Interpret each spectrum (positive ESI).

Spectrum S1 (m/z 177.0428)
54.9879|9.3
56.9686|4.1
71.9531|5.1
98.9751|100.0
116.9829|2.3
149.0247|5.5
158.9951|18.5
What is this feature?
Reads as metal adduct ion. (p = 0.84). Elutes at 84 s.

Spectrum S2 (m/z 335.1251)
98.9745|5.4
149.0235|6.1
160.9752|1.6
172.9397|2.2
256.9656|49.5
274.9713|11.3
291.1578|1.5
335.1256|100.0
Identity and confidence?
Ion formula probably C19H20NaO4+. Elutes at 63 s.

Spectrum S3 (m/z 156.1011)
55.0169|12.5 [C3H3O+ (loss of C5H11NO)]
55.0538|87.6 [C4H7+ (loss of C4H7NO2)]
77.0340|22.2
78.9816|15.0
83.0853|100.0 [C6H11+ (loss of C2H3NO2)]
98.0567|25.1
121.0578|9.3
128.1072|38.2 [C7H14NO+ (loss of CO)]
138.0790|69.4
139.0757|9.9 [C8H11O2+ (loss of NH3)]
What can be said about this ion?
Ion C8H14NO2+, likely [M+H]+ of C8H13NO2; structure open. (p = 0.81). Elutes at 21 s.
Possible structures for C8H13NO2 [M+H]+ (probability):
  Bemegride, CCC1(C)CC(=O)NC(=O)C1, p=0.18
  none of these, p=0.82

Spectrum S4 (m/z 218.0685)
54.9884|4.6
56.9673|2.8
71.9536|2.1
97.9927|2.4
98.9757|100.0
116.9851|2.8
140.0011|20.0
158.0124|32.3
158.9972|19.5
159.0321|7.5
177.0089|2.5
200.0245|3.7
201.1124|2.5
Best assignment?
Reads as calcium adduct ion (CaC5H17NO4Na+). (p = 0.55). Elutes at 257 s.

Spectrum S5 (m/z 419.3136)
71.0870|14.0
127.1511|11.8
149.0234|70.3 [C8H5O3+]
167.0324|4.5
255.9755|14.0
256.9655|5.6
275.1693|8.7
293.1812|6.0
298.9450|3.0
419.3161|100.0 [precursor]
Best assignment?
Ion C26H43O4+, likely [M+H]+ of C26H42O4; structure open. This scan alone may not settle the call. (p = 0.77). Elutes at 263 s.
Possible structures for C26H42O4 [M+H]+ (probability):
  Diisononyl phthalate, CC(C)CCCCCCOC(=O)c1ccccc1C(=O)OCCCCCCC(C)C, p=0.30
  Bis(3,5,5-trimethylhexyl) phthalate, CC(CCOC(=O)c1ccccc1C(=O)OCCC(C)CC(C)(C)C)CC(C)(C)C, p=0.06
  Dinonyl phthalate, CCCCCCCCCOC(=O)c1ccccc1C(=O)OCCCCCCCCC, p=0.04
  none of these, p=0.60

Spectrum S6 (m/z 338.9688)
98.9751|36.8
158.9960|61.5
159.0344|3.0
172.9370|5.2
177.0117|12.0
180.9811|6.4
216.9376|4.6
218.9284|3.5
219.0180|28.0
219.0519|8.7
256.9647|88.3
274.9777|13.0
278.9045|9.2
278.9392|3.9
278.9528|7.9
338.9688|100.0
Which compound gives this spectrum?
Reads as inorganic or metal-containing ion. (p = 0.80). Elutes at 295 s.

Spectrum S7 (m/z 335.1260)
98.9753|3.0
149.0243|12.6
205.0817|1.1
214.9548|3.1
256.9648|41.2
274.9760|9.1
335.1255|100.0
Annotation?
Ion formula probably C19H20NaO4+. Elutes at 360 s.

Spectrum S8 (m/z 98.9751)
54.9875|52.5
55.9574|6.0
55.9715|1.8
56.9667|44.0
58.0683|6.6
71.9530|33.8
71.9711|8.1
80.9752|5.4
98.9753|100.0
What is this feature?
Reads as inorganic or metal-containing ion. (p = 0.80). Elutes at 78 s.

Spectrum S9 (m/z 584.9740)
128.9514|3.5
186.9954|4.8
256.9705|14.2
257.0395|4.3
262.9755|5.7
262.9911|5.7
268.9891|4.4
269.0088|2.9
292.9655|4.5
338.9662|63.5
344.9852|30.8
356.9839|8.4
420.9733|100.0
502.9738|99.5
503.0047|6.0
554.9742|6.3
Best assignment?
Reads as inorganic or metal-containing ion. (p = 0.80). Elutes at 24 s.

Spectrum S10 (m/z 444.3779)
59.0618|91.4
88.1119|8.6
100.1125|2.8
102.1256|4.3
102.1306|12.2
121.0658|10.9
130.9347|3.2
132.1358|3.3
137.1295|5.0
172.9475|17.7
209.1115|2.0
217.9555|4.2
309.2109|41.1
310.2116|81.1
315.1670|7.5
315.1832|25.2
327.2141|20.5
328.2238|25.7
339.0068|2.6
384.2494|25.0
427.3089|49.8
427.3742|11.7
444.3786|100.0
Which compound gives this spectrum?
Low-mass fragments fit 121.0658 C8H9O+, 88.1119 C5H14N+. Elutes at 185 s.

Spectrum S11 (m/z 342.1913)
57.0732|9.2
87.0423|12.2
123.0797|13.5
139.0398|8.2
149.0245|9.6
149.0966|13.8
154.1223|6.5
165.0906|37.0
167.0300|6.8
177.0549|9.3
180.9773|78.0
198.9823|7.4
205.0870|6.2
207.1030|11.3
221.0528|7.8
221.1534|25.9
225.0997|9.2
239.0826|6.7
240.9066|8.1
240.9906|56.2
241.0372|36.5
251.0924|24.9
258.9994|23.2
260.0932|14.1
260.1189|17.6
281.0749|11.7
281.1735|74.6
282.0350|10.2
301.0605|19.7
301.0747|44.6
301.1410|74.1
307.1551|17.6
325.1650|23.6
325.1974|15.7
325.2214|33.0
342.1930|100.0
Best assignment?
Losses from the precursor: NH3 to 325.1650, H2O + NH3 to 307.1551. Low-mass fragments fit 149.0966 C10H13O+, 139.0398 C7H7O3+. Elutes at 23 s.

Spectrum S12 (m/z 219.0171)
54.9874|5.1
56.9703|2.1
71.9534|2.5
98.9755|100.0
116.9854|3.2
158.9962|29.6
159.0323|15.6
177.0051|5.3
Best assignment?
Reads as metal adduct ion. (p = 0.66). Elutes at 172 s.

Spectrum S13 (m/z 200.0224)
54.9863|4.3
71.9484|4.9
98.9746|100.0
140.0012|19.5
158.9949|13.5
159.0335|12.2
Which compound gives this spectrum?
Reads as calcium adduct ion (CaC6H10NO4+). (p = 0.80). Elutes at 415 s.

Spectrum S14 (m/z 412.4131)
88.1130|1.2
100.1108|1.2
212.2356|32.4
227.1991|21.1 [C14H27O2+ (loss of C12H27N)]
230.2487|12.5 [C14H32NO+ (loss of C12H22O)]
412.4160|100.0 [precursor]
Identity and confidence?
Ion C26H54NO2+, likely [M+H]+ of C26H53NO2; structure open. Class: Fatty Acyls. (p = 1.00). Elutes at 354 s.
Possible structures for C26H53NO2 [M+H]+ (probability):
  CCCCCCCCCCCCNCCOC(=O)CCCCCCCCCCC (in silico), p=0.14
  none of these, p=0.86

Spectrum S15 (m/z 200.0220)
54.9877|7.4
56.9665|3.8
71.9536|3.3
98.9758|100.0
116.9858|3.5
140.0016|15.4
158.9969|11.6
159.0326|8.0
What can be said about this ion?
Reads as calcium adduct ion (CaC6H10NO4+). (p = 0.80). Elutes at 245 s.

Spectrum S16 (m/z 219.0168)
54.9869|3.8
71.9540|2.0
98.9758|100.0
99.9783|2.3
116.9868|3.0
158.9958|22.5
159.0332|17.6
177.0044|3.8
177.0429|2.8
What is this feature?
Reads as metal adduct ion. (p = 0.66). Elutes at 312 s.

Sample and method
Method: positive mode
Material: lipid standards
Run type: standard
Title: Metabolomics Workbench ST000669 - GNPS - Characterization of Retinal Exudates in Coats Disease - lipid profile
